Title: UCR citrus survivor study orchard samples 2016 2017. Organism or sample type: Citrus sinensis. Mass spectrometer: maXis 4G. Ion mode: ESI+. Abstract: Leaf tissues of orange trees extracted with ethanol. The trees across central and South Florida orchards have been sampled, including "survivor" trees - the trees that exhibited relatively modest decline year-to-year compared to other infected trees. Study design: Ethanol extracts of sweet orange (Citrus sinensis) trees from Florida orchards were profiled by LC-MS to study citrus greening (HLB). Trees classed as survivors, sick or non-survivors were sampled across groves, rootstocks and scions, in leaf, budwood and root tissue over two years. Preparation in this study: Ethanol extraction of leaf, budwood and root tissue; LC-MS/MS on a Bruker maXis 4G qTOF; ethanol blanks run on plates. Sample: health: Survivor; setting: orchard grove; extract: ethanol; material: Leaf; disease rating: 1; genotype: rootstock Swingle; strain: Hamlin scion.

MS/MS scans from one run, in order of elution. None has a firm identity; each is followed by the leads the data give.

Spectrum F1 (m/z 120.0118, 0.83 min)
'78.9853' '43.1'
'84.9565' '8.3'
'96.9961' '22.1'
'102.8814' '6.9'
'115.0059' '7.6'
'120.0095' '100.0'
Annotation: Reads as inorganic or metal-containing ion.

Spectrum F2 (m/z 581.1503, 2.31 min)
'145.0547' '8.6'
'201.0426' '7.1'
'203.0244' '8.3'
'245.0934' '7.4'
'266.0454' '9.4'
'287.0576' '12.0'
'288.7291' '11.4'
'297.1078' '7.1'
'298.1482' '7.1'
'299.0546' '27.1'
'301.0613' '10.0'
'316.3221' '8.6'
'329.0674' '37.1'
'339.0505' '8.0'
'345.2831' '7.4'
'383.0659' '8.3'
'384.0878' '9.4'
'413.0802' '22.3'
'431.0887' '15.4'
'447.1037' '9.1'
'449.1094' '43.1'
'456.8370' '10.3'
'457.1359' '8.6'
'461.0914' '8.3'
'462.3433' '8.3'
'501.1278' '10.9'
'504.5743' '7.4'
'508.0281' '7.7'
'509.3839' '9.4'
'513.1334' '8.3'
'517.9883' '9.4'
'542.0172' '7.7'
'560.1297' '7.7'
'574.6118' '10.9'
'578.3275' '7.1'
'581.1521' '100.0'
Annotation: The ion is C26H29O15+.

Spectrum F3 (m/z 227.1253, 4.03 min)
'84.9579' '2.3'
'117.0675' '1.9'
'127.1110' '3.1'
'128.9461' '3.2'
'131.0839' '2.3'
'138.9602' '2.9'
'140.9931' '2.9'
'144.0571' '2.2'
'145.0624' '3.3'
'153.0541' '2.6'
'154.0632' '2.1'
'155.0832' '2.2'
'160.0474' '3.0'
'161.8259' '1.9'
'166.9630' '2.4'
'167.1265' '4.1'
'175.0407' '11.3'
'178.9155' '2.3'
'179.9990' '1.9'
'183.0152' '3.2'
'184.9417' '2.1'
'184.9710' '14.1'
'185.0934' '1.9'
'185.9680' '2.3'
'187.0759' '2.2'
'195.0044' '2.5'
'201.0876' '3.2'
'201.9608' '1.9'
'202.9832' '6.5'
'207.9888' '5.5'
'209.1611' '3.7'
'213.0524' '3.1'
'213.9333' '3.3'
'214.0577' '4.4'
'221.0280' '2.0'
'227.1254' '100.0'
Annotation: Best ion formula, uncertain: C10H20NaO4+. This ion alone may not settle the call.

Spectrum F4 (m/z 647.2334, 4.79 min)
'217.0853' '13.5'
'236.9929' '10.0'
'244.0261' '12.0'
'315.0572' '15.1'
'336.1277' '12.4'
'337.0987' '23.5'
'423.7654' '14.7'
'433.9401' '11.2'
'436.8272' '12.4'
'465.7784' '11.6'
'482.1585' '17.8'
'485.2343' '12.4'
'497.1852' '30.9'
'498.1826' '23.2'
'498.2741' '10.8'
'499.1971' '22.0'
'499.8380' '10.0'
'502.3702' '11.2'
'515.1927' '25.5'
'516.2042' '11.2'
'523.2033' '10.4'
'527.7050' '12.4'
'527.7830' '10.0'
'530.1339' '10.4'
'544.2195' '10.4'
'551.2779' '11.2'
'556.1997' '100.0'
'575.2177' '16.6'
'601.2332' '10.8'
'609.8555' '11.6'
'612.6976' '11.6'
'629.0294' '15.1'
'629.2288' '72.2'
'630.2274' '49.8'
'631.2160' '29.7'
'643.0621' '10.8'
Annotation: Best ion formula, uncertain: C32H39O14+. Much of the strong signal is not assigned to this ion.

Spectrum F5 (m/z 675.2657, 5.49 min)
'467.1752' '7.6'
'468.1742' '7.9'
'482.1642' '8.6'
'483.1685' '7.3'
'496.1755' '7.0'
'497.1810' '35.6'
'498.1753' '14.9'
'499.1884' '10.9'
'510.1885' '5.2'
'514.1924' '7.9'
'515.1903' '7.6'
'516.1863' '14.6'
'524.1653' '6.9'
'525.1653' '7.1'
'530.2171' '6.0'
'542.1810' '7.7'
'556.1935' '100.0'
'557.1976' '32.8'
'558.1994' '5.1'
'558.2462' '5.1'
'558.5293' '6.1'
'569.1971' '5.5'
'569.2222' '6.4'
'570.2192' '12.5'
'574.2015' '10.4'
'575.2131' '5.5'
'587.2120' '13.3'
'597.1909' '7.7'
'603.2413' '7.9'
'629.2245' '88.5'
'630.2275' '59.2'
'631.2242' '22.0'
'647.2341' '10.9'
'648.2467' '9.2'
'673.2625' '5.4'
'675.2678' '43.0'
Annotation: Mass differences fit C2H4 to 647.2341, C2H6O to 629.2245.

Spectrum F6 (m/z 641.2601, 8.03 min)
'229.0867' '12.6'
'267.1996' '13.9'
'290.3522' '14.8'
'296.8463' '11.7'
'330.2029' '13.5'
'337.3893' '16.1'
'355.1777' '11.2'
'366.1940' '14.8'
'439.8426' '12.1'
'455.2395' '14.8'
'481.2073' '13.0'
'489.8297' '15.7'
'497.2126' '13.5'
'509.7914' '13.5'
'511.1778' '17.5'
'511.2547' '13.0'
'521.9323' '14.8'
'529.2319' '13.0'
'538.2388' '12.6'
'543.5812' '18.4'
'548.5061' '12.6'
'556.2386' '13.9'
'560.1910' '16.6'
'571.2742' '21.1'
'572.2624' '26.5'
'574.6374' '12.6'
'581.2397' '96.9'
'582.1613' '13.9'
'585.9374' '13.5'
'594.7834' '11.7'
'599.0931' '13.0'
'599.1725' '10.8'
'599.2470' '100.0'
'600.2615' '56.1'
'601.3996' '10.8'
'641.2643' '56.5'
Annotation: Mass differences fit C2H2O to 599.2470, C2H4O2 to 581.2397.

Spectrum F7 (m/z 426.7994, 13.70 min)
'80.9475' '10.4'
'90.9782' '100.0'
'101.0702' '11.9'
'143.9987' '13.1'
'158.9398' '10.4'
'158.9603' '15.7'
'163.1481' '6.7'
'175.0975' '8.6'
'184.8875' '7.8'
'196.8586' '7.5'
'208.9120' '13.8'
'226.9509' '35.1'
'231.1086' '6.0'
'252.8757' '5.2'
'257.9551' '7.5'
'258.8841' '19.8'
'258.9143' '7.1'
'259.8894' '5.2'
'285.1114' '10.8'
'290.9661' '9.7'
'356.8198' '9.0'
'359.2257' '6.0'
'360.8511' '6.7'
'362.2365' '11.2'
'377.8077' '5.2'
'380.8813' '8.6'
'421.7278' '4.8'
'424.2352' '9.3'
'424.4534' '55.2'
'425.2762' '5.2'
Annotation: Small ions: 163.1481 C12H19+, 101.0702 C4H9N2O+.

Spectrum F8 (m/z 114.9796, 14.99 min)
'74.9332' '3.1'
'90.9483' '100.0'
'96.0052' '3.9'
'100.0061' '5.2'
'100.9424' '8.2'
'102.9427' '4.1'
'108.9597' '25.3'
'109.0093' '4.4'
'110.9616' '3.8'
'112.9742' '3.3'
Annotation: Reads as inorganic or metal-containing ion.
